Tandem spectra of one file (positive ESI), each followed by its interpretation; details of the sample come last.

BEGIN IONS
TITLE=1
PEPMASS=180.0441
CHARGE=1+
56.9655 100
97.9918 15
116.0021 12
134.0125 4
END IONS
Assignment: Likely calcium adduct ion: CaC6H10N3O+. (p = 0.90). tR 7.8 min.

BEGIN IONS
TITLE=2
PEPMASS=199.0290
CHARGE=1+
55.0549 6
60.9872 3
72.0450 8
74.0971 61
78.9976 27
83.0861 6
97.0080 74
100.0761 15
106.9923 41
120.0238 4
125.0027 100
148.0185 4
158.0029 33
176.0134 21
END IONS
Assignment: Small ions: 72.0450 C3H6NO+, 55.0549 C4H7+. tR 7.8 min.

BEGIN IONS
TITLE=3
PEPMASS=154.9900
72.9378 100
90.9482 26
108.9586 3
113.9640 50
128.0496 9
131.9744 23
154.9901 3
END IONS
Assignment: Likely inorganic or metal-containing ion. (p = 0.80). tR 7.8 min.

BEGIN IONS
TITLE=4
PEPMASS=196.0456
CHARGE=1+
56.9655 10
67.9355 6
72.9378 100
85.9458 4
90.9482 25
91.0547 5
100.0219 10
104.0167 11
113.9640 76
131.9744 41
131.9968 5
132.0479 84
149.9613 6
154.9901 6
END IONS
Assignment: Ion C6H14NO2S2+, likely [M+H]+ of C6H13NO2S2; structure open. Much of the strong signal is not assigned to this ion. tR 7.8 min.

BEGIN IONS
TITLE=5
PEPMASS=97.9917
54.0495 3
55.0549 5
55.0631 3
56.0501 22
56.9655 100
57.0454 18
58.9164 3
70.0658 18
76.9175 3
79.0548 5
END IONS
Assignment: Unassigned. tR 7.8 min.

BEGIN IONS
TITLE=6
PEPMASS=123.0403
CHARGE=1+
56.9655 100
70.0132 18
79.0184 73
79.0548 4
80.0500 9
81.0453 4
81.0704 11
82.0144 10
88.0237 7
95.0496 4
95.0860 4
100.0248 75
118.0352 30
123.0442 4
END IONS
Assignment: Unassigned. tR 7.8 min.

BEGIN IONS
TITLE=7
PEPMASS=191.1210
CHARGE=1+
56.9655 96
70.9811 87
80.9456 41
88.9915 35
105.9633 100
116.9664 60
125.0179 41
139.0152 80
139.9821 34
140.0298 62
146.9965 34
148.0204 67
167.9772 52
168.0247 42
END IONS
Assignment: Tentative composition C8H19N2OS+. This ion alone may not settle the call. Much of the strong signal is not assigned to this ion. tR 7.8 min.

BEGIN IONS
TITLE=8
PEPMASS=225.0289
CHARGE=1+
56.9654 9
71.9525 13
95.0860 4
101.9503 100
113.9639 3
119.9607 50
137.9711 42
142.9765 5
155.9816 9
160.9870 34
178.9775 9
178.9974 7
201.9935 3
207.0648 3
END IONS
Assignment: Likely inorganic or metal-containing ion. (p = 0.80). tR 7.8 min.

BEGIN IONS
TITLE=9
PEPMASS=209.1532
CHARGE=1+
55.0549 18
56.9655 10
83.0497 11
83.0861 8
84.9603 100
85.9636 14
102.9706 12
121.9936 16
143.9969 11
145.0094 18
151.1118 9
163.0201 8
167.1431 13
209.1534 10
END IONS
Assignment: Tentative composition C13H21O2+. Much of the strong signal is not assigned to this ion. tR 7.8 min.

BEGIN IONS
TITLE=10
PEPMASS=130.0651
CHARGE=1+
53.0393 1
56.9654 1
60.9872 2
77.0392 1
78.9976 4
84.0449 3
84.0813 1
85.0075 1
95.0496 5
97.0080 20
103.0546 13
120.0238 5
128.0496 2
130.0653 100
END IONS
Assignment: Composition C9H8N+; not identified further. tR 7.9 min.

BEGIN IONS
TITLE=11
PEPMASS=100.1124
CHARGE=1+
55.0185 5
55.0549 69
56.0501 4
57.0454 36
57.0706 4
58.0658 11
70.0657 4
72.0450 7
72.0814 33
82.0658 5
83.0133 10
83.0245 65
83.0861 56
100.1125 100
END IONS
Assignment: Ion C6H14N+, likely [M+H]+ of C6H13N; structure open. (p = 0.88). tR 7.9 min.
Peak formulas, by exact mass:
  100.1125 precursor
  83.0861 C6H11+ loss of NH3
  72.0814 C4H10N+ loss of C2H4
  70.0657 C4H8N+ loss of C2H6
  58.0658 C3H8N+ loss of C3H6
  57.0706 C4H9+ loss of C2H5N
  56.0501 C3H6N+ loss of C3H8
  55.0549 C4H7+ loss of C2H7N
Chance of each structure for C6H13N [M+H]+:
  Cyclohexylamine, NC1CCCCC1, p=40%
  something else, p=60%

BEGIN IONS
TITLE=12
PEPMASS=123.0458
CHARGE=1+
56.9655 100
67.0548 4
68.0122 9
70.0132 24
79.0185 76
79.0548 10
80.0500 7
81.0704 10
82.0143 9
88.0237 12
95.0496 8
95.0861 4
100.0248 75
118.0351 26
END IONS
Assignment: Small ions: 95.0496 C6H7O+, 79.0548 C6H7+, 79.0185 C5H3O+. tR 7.9 min.

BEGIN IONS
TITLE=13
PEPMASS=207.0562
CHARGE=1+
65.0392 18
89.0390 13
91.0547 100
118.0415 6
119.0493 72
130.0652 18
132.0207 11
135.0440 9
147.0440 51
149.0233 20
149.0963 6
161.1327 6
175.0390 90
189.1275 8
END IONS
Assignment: Small ions: 130.0652 C9H8N+, 91.0547 C7H7+, 89.0390 C7H5+, 65.0392 C5H5+. Commonly read as 130.0652 (indole methylene), 91.0547 (benzyl or tropylium), though other structures fit. tR 7.9 min.

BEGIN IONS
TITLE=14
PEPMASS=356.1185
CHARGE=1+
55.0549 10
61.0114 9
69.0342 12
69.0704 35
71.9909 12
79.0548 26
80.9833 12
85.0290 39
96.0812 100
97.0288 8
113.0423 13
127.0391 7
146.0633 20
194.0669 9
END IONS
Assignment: Tentatively 5-Methylthiopentyldesulfoglucosinolate, CSCCCCCC(=NO)SC1OC(CO)C(O)C(O)C1O or a related isomer (C13H25NO6S2, [M+H]+). (p = 0.52). tR 7.9 min.
Peak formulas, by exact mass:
  146.0633 C6H12NOS+
  127.0391 C6H7O3+
  113.0423 C6H9S+
  97.0288 C5H5O2+
  96.0812 C6H10N+
  85.0290 C4H5O2+
  80.9833 CH5S2+
  79.0548 C6H7+
  71.9909 C2H2NS+
  69.0704 C5H9+
  69.0342 C4H5O+
  61.0114 C2H5S+
  55.0549 C4H7+
Chance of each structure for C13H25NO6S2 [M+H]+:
  5-Methylthiopentyldesulfoglucosinolate, CSCCCCCC(=NO)SC1OC(CO)C(O)C(O)C1O, p=39%
  C[S+]([O-])CCCCCC(=N)SC1OC(CO)C(O)C(O)C1O, p=4%
  something else, p=57%

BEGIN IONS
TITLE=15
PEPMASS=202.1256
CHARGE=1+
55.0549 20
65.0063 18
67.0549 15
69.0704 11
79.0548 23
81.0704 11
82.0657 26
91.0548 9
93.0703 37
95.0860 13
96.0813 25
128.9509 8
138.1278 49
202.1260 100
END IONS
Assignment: Tentatively 9-methanesulfinylnonanenitrile, C[S+]([O-])CCCCCCCCC#N (C10H19NOS, [M+H]+). (p = 0.66). tR 8.0 min.
Peak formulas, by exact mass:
  202.1260 precursor
  138.1278 C9H16N+ loss of CH4OS
  96.0813 C6H10N+
  95.0860 C7H11+
  93.0703 C7H9+
  91.0548 C7H7+
  82.0657 C5H8N+
  81.0704 C6H9+
  79.0548 C6H7+
  69.0704 C5H9+
  67.0549 C5H7+
  65.0063 CH5OS+
  55.0549 C4H7+
Chance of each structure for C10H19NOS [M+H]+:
  9-methanesulfinylnonanenitrile, C[S+]([O-])CCCCCCCCC#N, p=66%
  something else, p=34%

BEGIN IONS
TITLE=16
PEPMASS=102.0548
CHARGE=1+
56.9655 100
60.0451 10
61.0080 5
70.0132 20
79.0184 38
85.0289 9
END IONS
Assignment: Tentative composition C4H8NO2+. Much of the strong signal is not assigned to this ion. tR 8.0 min.

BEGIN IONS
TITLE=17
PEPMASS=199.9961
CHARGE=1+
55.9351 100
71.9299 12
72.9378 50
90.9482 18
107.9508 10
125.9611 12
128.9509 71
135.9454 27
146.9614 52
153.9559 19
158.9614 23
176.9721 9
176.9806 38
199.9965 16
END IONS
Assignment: Likely inorganic or metal-containing ion. (p = 0.80). tR 8.0 min.

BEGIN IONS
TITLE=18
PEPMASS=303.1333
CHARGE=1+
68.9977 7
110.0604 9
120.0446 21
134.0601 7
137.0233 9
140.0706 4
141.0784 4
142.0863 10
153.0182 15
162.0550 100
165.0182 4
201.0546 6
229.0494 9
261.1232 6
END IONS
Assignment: Tentative composition C16H19N2O4+. This ion alone may not settle the call. (p = 0.52). tR 8.0 min.
Peak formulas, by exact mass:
  261.1232 C14H17N2O3+ loss of C2H2O
  229.0494 C13H9O4+ loss of C3H10N2
  201.0546 C12H9O3+
  165.0182 C8H5O4+
  162.0550 C9H8NO2+
  153.0182 C7H5O4+
  142.0863 C7H12NO2+
  140.0706 C7H10NO2+
  137.0233 C7H5O3+
  134.0601 C8H8NO+
  120.0446 C7H6NO+
  110.0604 C6H8NO+
  68.9977 C3HO2+

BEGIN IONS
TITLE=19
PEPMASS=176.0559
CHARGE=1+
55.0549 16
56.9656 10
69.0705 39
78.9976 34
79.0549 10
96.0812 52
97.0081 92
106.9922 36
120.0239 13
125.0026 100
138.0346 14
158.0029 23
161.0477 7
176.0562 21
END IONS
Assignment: Tentative composition C7H14NS2+. Much of the strong signal is not assigned to this ion. tR 8.0 min.

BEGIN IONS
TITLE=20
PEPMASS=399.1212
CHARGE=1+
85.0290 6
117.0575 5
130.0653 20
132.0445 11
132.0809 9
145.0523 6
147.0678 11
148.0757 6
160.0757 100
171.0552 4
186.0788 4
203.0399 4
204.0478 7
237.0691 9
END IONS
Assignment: Tentatively COc1cccc2[nH]cc(CC(=NO)SC3OC(CO)C(O)C(O)C3O)c12 or a related isomer (C17H22N2O7S, [M+H]+). (p = 0.52). tR 8.0 min.
Peak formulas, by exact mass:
  237.0691 C11H13N2O2S+
  204.0478 C11H10NOS+
  171.0552 C10H7N2O+
  160.0757 C10H10NO+
  148.0757 C9H10NO+
  147.0678 C9H9NO+•
  132.0809 C9H10N+
  132.0445 C8H6NO+
  130.0653 C9H8N+
  85.0290 C4H5O2+
Chance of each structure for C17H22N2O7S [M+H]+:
  COc1cccc2[nH]cc(CC(=NO)SC3OC(CO)C(O)C(O)C3O)c12, p=26%
  COc1cccc2[nH]cc(CC(S)=NOC3OC(CO)C(O)C(O)C3O)c12 (in silico), p=4%
  something else, p=70%

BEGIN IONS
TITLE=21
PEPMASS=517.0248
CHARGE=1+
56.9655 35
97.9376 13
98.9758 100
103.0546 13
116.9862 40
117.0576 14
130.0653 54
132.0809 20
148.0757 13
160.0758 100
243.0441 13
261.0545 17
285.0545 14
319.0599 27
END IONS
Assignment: Likely calcium adduct ion: CaC17H16N3O12Na+. (p = 0.52). tR 8.0 min.

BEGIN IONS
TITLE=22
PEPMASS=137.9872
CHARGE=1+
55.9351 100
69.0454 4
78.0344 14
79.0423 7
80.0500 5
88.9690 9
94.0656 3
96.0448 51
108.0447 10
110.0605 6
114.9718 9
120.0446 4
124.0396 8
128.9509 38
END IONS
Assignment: Likely inorganic or metal-containing ion. (p = 0.80). tR 8.0 min.

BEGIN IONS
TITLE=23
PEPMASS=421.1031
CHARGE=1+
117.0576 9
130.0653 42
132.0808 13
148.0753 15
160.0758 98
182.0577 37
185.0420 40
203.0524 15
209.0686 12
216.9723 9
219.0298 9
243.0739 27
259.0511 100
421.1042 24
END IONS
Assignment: Tentatively COc1cccc2[nH]cc(CC(=NO)SC3OC(CO)C(O)C(O)C3O)c12 or a related isomer (C17H22N2O7S, [M+Na]+). (p = 0.51). tR 8.0 min.
Peak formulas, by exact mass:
  421.1042 precursor
  259.0511 C11H12N2NaO2S+
  243.0739 C11H12N2NaO3+
  209.0686 C11H10N2NaO+
  182.0577 C10H9NNaO+
  160.0758 C10H10NO+
  148.0753 C9H10NO+
  132.0808 C9H10N+
  130.0653 C9H8N+
Chance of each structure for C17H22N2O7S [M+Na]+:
  COc1cccc2[nH]cc(CC(=NO)SC3OC(CO)C(O)C(O)C3O)c12, p=21%
  COn1cc(CC(=NO)SC2OC(CO)C(O)C(O)C2O)c2ccccc21 (in silico), p=4%
  something else, p=75%

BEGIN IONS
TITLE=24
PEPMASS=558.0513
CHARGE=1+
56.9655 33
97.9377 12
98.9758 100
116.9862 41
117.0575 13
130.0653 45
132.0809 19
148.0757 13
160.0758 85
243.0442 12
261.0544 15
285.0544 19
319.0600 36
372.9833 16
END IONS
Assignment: Small ions: 132.0809 C9H10N+, 130.0653 C9H8N+. Commonly read as 130.0653 (indole methylene), though other structures fit. tR 8.0 min.

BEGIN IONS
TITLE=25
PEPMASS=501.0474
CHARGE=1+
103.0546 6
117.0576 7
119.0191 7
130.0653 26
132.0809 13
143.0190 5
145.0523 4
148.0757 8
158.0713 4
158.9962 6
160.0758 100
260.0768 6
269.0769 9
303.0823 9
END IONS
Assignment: Likely calcium adduct ion: CaC17H21N2O11S+. (p = 0.53). tR 8.0 min.

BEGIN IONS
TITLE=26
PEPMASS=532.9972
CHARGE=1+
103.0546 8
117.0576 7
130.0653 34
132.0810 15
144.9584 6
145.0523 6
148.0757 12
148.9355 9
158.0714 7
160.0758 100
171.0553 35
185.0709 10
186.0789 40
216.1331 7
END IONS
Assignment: Small ions: 158.0714 C9H8N3+, 132.0810 C9H10N+, 130.0653 C9H8N+, 103.0546 C8H7+. Commonly read as 130.0653 (indole methylene), though other structures fit. tR 8.0 min.

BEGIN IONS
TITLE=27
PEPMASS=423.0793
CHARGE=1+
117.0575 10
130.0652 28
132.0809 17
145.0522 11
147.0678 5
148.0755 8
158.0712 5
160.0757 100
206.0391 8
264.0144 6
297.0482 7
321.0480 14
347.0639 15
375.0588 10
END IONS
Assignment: Ranked ion formulas (unconfirmed): C14H20N2O11P+, score 0.81. Top candidate: [M+H]+ of C14H19N2O11P. If C14H20N2O11P+: main product ions: 375.0588 C13H16N2O9P+, 347.0639 C12H16N2O8P+, 321.0480 C10H14N2O8P+, 297.0482 C8H14N2O8P+, 264.0144 C11H6NO7+, 160.0757 C10H10NO+, 148.0755 C9H10NO+, 132.0809 C9H10N+, 130.0652 C9H8N+. tR 8.1 min.

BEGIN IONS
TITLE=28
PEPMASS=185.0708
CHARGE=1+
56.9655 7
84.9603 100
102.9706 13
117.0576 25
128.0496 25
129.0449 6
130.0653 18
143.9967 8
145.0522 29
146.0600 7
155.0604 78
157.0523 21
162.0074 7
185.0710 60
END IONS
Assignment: Precursor loses CH2O to 155.0604. Small ions: 130.0653 C9H8N+, 129.0449 C8H5N2+, 128.0496 C9H6N+. Commonly read as 130.0653 (indole methylene), though other structures fit. tR 8.1 min.

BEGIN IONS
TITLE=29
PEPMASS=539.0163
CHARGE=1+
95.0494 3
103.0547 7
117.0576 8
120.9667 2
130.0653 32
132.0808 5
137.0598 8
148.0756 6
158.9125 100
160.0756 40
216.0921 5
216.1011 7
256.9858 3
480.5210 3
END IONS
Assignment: Small ions: 130.0653 C9H8N+, 103.0547 C8H7+. Commonly read as 130.0653 (indole methylene), though other structures fit. tR 8.1 min.

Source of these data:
Organism: Arabidopsis thaliana
MS platform: Q Exactive
Preparation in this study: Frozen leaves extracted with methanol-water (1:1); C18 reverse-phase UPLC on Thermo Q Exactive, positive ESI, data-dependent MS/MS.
Time: 3 h after wounding
Genotype: wild type (Col)
Setting: far-red enriched light
Treatment: wounding
Method: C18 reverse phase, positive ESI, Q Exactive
Extract: methanol-water (1:1)
Material: leaves
Data set: Athaliana WT mutant 0-6h positive mode
Accession: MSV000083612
